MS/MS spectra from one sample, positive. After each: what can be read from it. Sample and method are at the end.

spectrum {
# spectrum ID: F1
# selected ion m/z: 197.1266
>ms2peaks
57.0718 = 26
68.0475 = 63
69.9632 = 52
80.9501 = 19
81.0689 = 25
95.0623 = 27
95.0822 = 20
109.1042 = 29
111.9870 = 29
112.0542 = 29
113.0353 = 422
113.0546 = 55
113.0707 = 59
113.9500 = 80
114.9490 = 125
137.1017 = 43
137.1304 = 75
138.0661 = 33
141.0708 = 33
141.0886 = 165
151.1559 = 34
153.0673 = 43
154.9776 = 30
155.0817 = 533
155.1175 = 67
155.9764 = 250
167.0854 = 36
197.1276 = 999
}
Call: Ion C10H17N2O2+, likely [M+H]+ of C10H16N2O2; structure open. A better scan would help confirm this. Eluted at 1.0 min.
Annotated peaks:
  197.1276 C10H17N2O2+ (precursor)
  155.1175 C8H15N2O+ (C2H2O lost)
  155.0817 C7H11N2O2+ (C3H6 lost)
  113.0707 C5H9N2O+ (C5H8O lost)
  113.0353 C4H5N2O2+ (C6H12 lost)
  81.0689 C6H9+

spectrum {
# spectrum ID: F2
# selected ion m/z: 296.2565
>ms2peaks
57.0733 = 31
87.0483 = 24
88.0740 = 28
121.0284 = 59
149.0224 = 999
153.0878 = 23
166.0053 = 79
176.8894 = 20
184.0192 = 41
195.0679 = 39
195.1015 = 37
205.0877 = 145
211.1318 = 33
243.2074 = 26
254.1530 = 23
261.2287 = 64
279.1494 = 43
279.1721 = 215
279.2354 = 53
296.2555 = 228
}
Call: Best ion formula, uncertain: C18H34NO2+. The call may need more than this one scan. Much of the strong signal is not assigned to this ion. Eluted at 1.2 min.

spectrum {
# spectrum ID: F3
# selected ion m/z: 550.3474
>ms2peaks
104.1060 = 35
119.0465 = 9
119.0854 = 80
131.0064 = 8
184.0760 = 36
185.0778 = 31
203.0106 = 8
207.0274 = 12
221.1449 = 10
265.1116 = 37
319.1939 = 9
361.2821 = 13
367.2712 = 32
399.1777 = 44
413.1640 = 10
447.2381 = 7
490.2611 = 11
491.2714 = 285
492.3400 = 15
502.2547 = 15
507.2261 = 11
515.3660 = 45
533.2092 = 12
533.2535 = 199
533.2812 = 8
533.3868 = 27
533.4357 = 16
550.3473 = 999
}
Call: Neutral losses: C3H9N to 491.2714. Fragments with one fitting formula: 119.0854 C9H11+, 104.1060 C5H14NO+. Formula: undetermined. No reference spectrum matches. Eluted at 1.3 min.

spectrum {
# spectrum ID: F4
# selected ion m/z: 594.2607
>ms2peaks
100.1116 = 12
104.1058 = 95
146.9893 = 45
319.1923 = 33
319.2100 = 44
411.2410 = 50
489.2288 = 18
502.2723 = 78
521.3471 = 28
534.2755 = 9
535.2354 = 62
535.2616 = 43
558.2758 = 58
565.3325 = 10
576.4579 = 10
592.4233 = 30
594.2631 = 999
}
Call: Fragments with one fitting formula: 104.1058 C5H14NO+, 100.1116 C6H14N+. Often a marker: 104.1058 (choline); isomers are possible. Formula: undetermined. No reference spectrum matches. Eluted at 1.3 min.

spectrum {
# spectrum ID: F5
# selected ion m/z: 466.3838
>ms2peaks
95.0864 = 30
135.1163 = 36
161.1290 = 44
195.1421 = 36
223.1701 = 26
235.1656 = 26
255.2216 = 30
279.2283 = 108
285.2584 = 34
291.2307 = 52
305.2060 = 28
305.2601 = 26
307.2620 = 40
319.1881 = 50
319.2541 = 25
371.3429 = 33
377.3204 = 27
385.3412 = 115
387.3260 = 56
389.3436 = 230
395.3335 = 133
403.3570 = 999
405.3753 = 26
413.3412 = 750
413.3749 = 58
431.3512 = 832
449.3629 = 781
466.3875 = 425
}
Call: A weak lead: FA 28:4;O2, C28H48O4, [M+NH4]+. Eluted at 1.8 min.
Annotated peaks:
  466.3875 C28H52NO4+ (precursor)
  449.3629 C28H49O4+ (NH3 lost)
  431.3512 C28H47O3+ (H2O + NH3 lost)
  413.3412 C28H45O2+ (2 H2O + NH3 lost)
  403.3570 C27H47O2+ (CH5NO2 lost)
  389.3436 C26H45O2+ (C2H7NO2 lost)
  387.3260 C26H43O2+ (C2H9NO2 lost)
  307.2620 C20H35O2+
  291.2307 C19H31O2+

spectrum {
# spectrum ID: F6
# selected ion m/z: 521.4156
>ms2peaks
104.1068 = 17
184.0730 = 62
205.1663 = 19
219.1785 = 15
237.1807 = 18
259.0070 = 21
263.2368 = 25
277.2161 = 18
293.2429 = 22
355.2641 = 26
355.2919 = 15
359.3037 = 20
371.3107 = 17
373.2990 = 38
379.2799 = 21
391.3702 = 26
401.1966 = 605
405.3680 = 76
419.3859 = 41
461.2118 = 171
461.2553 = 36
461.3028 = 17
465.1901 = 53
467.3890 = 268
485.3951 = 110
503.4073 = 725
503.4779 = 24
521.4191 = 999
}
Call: Best ion formula, uncertain: C32H57O5+. Eluted at 1.8 min.
Annotated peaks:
  521.4191 C32H57O5+ (precursor)
  503.4073 C32H55O4+ (H2O lost)
  485.3951 C32H53O3+ (2 H2O lost)
  467.3890 C32H51O2+ (3 H2O lost)
  419.3859 C28H51O2+
Possible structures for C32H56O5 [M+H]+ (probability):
  CCCCCCCCOC(=O)CCC(C)C1CCC2C3C(O)CC4CC(O)CCC4(C)C3CC(O)C12C, p=0.38
  CC(C)CCCCCOC(=O)CCC(C)C1CCC2C3C(O)CC4CC(O)CCC4(C)C3CC(O)C12C, p=0.04
  not listed, p=0.58

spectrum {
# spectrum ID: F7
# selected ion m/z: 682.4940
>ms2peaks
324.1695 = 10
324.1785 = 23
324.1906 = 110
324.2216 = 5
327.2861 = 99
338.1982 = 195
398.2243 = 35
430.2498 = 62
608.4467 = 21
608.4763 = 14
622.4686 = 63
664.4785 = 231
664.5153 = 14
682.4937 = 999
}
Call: Neutral losses: H2O to 664.4785, C2H4O2 to 622.4686. Formula: undetermined. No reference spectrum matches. Eluted at 3.2 min.

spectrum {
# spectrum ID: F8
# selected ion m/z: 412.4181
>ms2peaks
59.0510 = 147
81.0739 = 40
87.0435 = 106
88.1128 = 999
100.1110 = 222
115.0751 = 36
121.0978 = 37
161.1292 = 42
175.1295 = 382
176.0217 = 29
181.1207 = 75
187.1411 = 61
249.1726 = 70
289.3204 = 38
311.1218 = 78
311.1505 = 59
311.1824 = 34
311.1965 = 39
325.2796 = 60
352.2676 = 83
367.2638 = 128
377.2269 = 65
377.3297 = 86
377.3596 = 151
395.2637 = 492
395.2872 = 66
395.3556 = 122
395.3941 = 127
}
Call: Fragments with one fitting formula: 100.1110 C6H14N+, 88.1128 C5H14N+, 87.0435 C4H7O2+. Formula: undetermined. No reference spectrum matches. Eluted at 4.1 min.

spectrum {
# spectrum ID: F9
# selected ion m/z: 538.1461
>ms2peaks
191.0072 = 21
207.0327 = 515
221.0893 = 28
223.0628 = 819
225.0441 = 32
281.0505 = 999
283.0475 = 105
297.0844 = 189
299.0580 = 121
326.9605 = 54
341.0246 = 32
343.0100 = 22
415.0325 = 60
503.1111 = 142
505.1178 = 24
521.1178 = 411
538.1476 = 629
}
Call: Neutral losses: NH3 to 521.1178, H2O + NH3 to 503.1111. Formula: undetermined. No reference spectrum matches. Eluted at 4.4 min.

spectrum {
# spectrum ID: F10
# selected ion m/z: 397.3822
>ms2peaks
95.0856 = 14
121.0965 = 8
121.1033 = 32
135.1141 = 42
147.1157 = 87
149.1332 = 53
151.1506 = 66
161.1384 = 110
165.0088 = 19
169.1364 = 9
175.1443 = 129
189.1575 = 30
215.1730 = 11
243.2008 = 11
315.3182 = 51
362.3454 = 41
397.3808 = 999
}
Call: Neutral losses: H2O + NH3 to 362.3454. Fragments with one fitting formula: 161.1384 C6H17N4O+, 149.1332 C11H17+, 95.0856 C7H11+. Formula: undetermined. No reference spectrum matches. Eluted at 4.7 min.

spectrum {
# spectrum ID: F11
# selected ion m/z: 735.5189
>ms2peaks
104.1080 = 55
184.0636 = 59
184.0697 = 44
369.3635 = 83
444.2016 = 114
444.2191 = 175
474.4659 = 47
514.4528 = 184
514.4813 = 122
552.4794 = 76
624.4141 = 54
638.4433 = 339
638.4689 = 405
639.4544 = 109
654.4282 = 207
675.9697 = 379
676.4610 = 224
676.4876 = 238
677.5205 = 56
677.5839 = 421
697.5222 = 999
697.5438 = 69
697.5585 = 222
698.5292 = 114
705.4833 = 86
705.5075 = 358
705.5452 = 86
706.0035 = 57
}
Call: Neutral losses: CH2O to 705.5075. Fragments with one fitting formula: 104.1080 C5H14NO+. Formula: undetermined. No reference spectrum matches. Eluted at 5.1 min.

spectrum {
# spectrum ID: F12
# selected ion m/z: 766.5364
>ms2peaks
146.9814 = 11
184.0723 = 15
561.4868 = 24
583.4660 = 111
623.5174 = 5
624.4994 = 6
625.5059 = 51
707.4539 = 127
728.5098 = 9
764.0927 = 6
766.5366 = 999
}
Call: Ion formula C41H78NNaO8P+; adduct and structure open. Class: Glycerophospholipids. Eluted at 6.0 min.
Annotated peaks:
  766.5366 C41H78NNaO8P+ (precursor)
  146.9814 C2H5NaO4P+

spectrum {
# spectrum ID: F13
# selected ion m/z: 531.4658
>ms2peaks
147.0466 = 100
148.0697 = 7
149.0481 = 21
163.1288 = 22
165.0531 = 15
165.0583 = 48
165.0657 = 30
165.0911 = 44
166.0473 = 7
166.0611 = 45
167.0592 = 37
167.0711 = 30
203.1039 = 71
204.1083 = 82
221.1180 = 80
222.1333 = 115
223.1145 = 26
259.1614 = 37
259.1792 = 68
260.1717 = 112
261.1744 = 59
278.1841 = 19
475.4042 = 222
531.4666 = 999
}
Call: Best ion formula, uncertain: C35H61O3+. The selected precursor is its M+2 isotope peak. Eluted at 8.4 min.

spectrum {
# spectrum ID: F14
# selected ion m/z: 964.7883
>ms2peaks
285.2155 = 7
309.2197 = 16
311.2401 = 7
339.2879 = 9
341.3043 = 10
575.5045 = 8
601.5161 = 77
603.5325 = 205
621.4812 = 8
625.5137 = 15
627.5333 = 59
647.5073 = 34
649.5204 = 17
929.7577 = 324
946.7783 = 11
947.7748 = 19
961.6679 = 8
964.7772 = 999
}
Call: Best ion formula, uncertain: C61H106NO7+. Eluted at 9.4 min.
Annotated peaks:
  947.7748 C61H103O7+ (NH3 lost)
  929.7577 C61H101O6+ (H2O + NH3 lost)
  649.5204 C43H69O4+
  647.5073 C43H67O4+
  627.5333 C41H71O4+
  625.5137 C41H69O4+
  603.5325 C39H71O4+
  601.5161 C39H69O4+
  309.2197 C22H29O+

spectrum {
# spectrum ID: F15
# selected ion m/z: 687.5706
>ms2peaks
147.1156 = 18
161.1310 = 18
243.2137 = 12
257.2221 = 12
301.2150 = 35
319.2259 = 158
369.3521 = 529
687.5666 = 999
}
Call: Best ion formula, uncertain: C47H75O3+. Another ion of the same compound would help confirm this. Eluted at 9.4 min.
Annotated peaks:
  687.5666 C47H75O3+ (precursor)
  369.3521 C27H45+
  319.2259 C20H31O3+
  301.2150 C20H29O2+

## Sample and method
Study organism: Homo sapiens
Project: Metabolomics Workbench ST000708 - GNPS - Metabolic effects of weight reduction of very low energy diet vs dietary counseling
